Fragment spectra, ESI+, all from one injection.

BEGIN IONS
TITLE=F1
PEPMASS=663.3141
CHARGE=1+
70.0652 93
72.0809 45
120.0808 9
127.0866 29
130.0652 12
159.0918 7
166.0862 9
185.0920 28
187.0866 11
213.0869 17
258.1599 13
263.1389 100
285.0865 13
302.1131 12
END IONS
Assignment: C34H43N6O8+; most likely C34H42N6O8 as [M+H]+. No structure assigned. Retention time: 3.9 min.
Assigned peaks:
m/z 302.1131 C15H16N3O4+
m/z 285.0865 C15H13N2O4+
m/z 263.1389 C14H19N2O3+
m/z 258.1599 C15H20N3O+
m/z 213.0869 C9H13N2O4+
m/z 187.0866 C11H11N2O+
m/z 185.0920 C8H13N2O3+
m/z 166.0862 C9H12NO2+
m/z 159.0918 C10H11N2+
m/z 130.0652 C9H8N+
m/z 127.0866 C6H11N2O+
m/z 120.0808 C8H10N+
m/z 72.0809 C4H10N+
m/z 70.0652 C4H8N+
Candidates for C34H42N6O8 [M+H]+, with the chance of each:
CC(C)C(N)C(=O)NC(CC(=O)O)C(=O)NC(Cc1c[nH]c2ccccc12)C(=O)N1CCCC1C(=O)NC(Cc1ccccc1)C(=O)O (in silico): 0.11
CC(C)(C)OC(=O)NC(Cc1c[nH]c2ccccc12)C(=O)N1CCCC1C(=O)NC(CC(=O)O)C(=O)NC(Cc1ccccc1)C(N)=O: 0.08
something else: 0.81

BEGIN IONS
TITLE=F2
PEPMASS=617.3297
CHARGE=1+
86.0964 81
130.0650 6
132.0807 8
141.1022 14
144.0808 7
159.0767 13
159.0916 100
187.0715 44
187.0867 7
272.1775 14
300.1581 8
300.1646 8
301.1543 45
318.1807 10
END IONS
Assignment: Tentatively CCC(C)C(NC(=O)C(Cc1c[nH]c2ccccc12)NC(=O)C(CCC(=O)O)NC(=O)C(N)CC(C)C)C(=O)NCC(=O)O or a related isomer (C30H44N6O8, [M+H]+). Retention time: 3.9 min.
Assigned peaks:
m/z 318.1807 C17H24N3O3+
m/z 301.1543 C17H21N2O3+
m/z 300.1646 C11H26NO8+
m/z 272.1775 C18H24O2+•
m/z 187.0867 C11H11N2O+
m/z 187.0715 C7H11N2O4+
m/z 159.0916 C10H11N2+
m/z 159.0767 C6H11N2O3+
m/z 144.0808 C10H10N+
m/z 141.1022 C7H13N2O+
m/z 132.0807 C9H10N+
m/z 130.0650 C9H8N+
m/z 86.0964 C5H12N+

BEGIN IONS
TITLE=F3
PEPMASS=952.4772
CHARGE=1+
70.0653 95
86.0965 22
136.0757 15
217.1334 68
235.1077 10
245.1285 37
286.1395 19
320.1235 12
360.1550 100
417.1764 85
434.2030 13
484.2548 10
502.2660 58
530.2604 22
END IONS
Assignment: C46H66N9O13+; most likely C46H65N9O13 as [M+H]+. No structure assigned. Retention time: 3.9 min.
Assigned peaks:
m/z 360.1550 C18H22N3O5+
m/z 320.1235 C15H18N3O5+
m/z 286.1395 C12H20N3O5+
m/z 245.1285 C14H17N2O2+
m/z 235.1077 C12H15N2O3+
m/z 217.1334 C13H17N2O+
m/z 136.0757 C8H10NO+
m/z 86.0965 C5H12N+
m/z 70.0653 C4H8N+

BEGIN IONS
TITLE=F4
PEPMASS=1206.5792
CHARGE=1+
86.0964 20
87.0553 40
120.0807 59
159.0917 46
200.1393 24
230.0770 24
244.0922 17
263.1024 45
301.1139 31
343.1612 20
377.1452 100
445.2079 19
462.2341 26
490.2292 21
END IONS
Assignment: Ion formula probably C56H80N13O17+. Retention time: 4.0 min.
Assigned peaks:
m/z 343.1612 C14H23N4O6+
m/z 263.1024 C13H15N2O4+
m/z 244.0922 C9H14N3O5+
m/z 230.0770 C8H12N3O5+
m/z 200.1393 C9H18N3O2+
m/z 159.0917 C10H11N2+
m/z 120.0807 C8H10N+
m/z 87.0553 C3H7N2O+
m/z 86.0964 C5H12N+

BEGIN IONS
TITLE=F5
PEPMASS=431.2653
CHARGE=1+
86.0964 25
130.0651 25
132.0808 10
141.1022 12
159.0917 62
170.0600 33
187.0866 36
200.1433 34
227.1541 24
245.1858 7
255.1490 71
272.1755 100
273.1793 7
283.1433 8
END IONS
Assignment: Tentatively CCC(C)C(NC(=O)C(N)Cc1c[nH]c2ccccc12)C(=O)NC(CC(C)C)C(=O)O or a related isomer (C23H34N4O4, [M+H]+). Retention time: 4.0 min.
Assigned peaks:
m/z 283.1433 C17H19N2O2+
m/z 272.1755 C16H22N3O+
m/z 255.1490 C16H19N2O+
m/z 245.1858 C12H25N2O3+
m/z 227.1541 C15H19N2+
m/z 200.1433 C14H18N+
m/z 187.0866 C11H11N2O+
m/z 170.0600 C11H8NO+
m/z 159.0917 C10H11N2+
m/z 141.1022 C7H13N2O+
m/z 132.0808 C9H10N+
m/z 130.0651 C9H8N+
m/z 86.0964 C5H12N+
Candidates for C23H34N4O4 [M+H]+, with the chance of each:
CCC(C)C(NC(=O)C(N)Cc1c[nH]c2ccccc12)C(=O)NC(CC(C)C)C(=O)O: 0.13
CCC(C)C(NC(=O)C(CC(C)C)NC(=O)C(N)Cc1c[nH]c2ccccc12)C(=O)O: 0.11
CCC(C)C(NC(=O)C(NC(=O)C(N)Cc1c[nH]c2ccccc12)C(C)CC)C(=O)O: 0.09
CC(C)CC(NC(=O)C(CC(C)C)NC(=O)C(N)Cc1c[nH]c2ccccc12)C(=O)O: 0.09
something else: 0.58

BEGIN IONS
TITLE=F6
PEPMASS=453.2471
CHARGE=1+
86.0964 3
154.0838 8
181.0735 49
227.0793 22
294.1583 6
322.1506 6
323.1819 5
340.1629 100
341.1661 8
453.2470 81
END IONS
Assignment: Tentatively CCC(C)C(NC(=O)C(Cc1c[nH]c2ccccc12)NC(=O)C(N)CC(C)C)C(=O)O or a related isomer (C23H34N4O4, [M+Na]+). Retention time: 4.0 min.
Assigned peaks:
m/z 453.2470 precursor
m/z 340.1629 C17H23N3NaO3+
m/z 294.1583 C16H21N3NaO+
m/z 227.0793 C11H12N2NaO2+
m/z 181.0735 C10H10N2Na+
m/z 154.0838 C6H13NNaO2+

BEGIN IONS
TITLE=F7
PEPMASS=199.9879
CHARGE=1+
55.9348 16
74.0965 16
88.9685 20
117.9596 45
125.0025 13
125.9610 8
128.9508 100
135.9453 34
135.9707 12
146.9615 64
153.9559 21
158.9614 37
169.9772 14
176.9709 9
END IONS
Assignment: Reads as inorganic or metal-containing ion. Retention time: 4.0 min.

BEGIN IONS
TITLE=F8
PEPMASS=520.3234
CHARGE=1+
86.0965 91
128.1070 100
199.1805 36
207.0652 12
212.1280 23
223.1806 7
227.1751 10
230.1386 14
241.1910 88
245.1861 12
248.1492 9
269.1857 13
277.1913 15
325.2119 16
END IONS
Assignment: By mass alone: 128.1070 C7H14NO+, 86.0965 C5H12N+. Retention time: 4.0 min.

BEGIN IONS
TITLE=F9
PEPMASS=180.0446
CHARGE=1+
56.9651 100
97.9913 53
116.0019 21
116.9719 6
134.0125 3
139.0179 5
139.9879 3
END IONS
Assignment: Likely calcium adduct ion: CaC6H10N3O+. Retention time: 4.0 min.

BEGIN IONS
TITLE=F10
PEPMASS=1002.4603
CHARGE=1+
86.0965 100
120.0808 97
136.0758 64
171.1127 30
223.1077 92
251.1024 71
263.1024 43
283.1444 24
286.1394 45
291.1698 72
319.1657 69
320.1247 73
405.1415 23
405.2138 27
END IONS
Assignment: Ion formula probably C46H68N9O14S+. Retention time: 4.1 min.
Assigned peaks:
m/z 291.1698 C16H23N2O3+
m/z 171.1127 C8H15N2O2+
m/z 136.0758 C8H10NO+
m/z 120.0808 C8H10N+
m/z 86.0965 C5H12N+

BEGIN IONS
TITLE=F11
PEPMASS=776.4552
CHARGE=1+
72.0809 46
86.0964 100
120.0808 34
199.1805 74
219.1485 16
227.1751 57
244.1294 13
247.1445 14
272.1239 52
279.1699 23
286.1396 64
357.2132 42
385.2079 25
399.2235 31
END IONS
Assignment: C38H62N7O10+; most likely C38H61N7O10 as [M+H]+. No structure assigned. Retention time: 4.1 min.
Assigned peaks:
m/z 357.2132 C16H29N4O5+
m/z 286.1396 C12H20N3O5+
m/z 279.1699 C15H23N2O3+
m/z 272.1239 C11H18N3O5+
m/z 247.1445 C14H19N2O2+
m/z 244.1294 C10H18N3O4+
m/z 227.1751 C12H23N2O2+
m/z 219.1485 C13H19N2O+
m/z 199.1805 C11H23N2O+
m/z 120.0808 C8H10N+
m/z 86.0964 C5H12N+
m/z 72.0809 C4H10N+

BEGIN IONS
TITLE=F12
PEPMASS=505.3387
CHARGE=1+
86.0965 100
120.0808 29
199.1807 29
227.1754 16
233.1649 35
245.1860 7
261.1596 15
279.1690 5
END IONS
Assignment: Tentatively CC(C)CC(N)C(=O)NC(CC(C)C)C(=O)NC(CC(C)C)C(=O)NC(Cc1ccccc1)C(=O)O or a related isomer (C27H44N4O5, [M+H]+). Class: Polypeptides. Retention time: 4.1 min.
Assigned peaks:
m/z 261.1596 C15H21N2O2+
m/z 245.1860 C12H25N2O3+
m/z 233.1649 C14H21N2O+
m/z 227.1754 C12H23N2O2+
m/z 199.1807 C11H23N2O+
m/z 120.0808 C8H10N+
m/z 86.0965 C5H12N+
Candidates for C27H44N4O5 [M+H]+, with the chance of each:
CC(C)CC(N)C(=O)NC(CC(C)C)C(=O)NC(CC(C)C)C(=O)NC(Cc1ccccc1)C(=O)O: 0.16
CCC(C)C(N)C(=O)NC(C(=O)NC(C(=O)NC(Cc1ccccc1)C(=O)O)C(C)CC)C(C)CC: 0.06
something else: 0.78

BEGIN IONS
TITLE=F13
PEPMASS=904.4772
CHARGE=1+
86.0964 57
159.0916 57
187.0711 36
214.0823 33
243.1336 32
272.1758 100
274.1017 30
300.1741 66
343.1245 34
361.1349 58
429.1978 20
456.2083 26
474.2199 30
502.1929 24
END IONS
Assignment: By mass alone: 159.0916 C10H11N2+, 86.0964 C5H12N+. Retention time: 4.2 min.

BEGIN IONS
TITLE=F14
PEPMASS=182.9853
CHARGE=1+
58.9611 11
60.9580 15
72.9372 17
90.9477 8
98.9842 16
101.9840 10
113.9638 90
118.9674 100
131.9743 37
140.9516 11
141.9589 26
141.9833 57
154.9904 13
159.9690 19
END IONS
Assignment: Reads as inorganic or metal-containing ion. Retention time: 4.2 min.

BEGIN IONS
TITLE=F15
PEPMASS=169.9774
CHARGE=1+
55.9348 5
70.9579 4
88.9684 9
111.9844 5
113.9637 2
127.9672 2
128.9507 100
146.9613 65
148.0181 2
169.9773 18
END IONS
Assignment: Reads as inorganic or metal-containing ion. Retention time: 4.2 min.

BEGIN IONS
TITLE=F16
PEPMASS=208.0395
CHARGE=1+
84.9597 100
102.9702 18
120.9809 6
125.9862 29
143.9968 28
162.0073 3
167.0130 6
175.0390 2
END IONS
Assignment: Likely calcium adduct ion: CaC7H10N3O2+. Retention time: 4.2 min.

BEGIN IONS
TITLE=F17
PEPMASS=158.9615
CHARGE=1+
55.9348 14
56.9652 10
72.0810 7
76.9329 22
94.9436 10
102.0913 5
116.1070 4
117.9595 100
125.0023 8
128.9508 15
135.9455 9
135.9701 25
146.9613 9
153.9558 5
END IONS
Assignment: Reads as inorganic or metal-containing ion. Retention time: 4.2 min.

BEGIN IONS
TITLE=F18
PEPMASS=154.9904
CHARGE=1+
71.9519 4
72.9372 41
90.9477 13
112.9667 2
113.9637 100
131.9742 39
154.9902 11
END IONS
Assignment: Reads as inorganic or metal-containing ion. Retention time: 4.2 min.

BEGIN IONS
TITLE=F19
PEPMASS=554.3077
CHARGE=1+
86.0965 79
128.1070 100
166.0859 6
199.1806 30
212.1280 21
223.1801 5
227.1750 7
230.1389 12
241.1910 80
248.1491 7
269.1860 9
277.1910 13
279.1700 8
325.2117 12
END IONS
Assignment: By mass alone: 128.1070 C7H14NO+, 86.0965 C5H12N+. Candidate ion formulas, none certain: C27H44N3O9+ 0.16. Retention time: 4.2 min.

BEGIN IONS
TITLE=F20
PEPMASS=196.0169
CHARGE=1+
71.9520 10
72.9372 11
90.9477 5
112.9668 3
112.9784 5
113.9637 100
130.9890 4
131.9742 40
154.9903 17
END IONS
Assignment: Reads as inorganic or metal-containing ion. Retention time: 4.3 min.

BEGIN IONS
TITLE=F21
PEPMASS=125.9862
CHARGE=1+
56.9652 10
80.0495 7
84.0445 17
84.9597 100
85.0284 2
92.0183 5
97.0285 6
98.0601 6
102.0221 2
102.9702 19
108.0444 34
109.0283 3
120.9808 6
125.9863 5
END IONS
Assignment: Likely calcium adduct ion: CaC3H4NO2+. Retention time: 4.3 min.

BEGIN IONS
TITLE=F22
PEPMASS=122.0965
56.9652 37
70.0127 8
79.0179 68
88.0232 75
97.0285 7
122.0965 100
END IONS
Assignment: Ion formula probably C8H12N+. This spectrum alone may not be enough to confirm it. Much of the strong signal is not assigned to this ion. Retention time: 4.4 min.

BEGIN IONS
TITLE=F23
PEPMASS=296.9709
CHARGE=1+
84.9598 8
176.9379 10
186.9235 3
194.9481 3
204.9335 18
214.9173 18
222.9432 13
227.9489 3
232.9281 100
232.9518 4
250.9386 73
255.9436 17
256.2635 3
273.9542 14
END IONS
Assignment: Reads as inorganic or metal-containing ion. Retention time: 4.4 min.

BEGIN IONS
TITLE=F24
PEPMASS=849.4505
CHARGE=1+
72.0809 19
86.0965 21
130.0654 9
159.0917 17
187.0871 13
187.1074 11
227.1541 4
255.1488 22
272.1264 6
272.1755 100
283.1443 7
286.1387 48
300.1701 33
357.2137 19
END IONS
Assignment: Tentatively CCC(C)C(NC(=O)C(N)Cc1c[nH]c2ccccc12)C(=O)NC(CC(C)C)C(=O)NCC(=O)NC(CC(=O)O)C(=O)NC(C(=O)NC(Cc1ccccc1)C(=O)O)C(C)C or a related isomer (C43H60N8O10, [M+H]+). Class: Polypeptides. Retention time: 4.4 min.
Assigned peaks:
m/z 300.1701 C17H22N3O2+
m/z 286.1387 C10H18N6O4+•
m/z 283.1443 C17H19N2O2+
m/z 272.1755 C16H22N3O+
m/z 255.1488 C16H19N2O+
m/z 187.1074 C8H15N2O3+
m/z 187.0871 C11H11N2O+
m/z 159.0917 C10H11N2+
m/z 130.0654 C9H8N+
m/z 86.0965 C5H12N+
m/z 72.0809 C4H10N+

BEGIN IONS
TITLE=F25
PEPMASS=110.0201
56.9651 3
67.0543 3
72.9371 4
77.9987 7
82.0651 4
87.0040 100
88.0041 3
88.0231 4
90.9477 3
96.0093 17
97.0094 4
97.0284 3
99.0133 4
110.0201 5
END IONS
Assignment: Likely magnesium adduct ion: MgC2H4N3O+. This scan alone may not settle the call. Retention time: 4.4 min.

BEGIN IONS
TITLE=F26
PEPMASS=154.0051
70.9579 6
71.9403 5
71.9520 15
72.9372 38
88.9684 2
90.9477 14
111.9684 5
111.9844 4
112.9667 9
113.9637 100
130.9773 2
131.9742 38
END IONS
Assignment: Reads as inorganic or metal-containing ion. Retention time: 4.4 min.

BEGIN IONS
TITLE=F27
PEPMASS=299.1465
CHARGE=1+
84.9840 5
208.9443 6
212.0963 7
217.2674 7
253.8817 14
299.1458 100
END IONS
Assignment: Ion formula probably C13H24NaO6+. Another ion of the same compound would help confirm this. Retention time: 4.5 min.

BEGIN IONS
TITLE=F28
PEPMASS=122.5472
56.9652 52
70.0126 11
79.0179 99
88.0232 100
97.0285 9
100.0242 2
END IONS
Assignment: Unassigned. Retention time: 4.5 min.

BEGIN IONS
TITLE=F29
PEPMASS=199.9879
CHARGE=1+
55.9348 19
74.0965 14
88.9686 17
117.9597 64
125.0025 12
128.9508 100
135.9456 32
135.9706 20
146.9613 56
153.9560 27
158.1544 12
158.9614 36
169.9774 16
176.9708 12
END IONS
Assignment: Reads as inorganic or metal-containing ion. Retention time: 4.5 min.

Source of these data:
Organism listed for the study: Mammalia
Acquired on: Q Exactive
Extract: 50% methanol
Material: in vitro digested food
Method: LC-MS/MS, Q Exactive, DDA
Data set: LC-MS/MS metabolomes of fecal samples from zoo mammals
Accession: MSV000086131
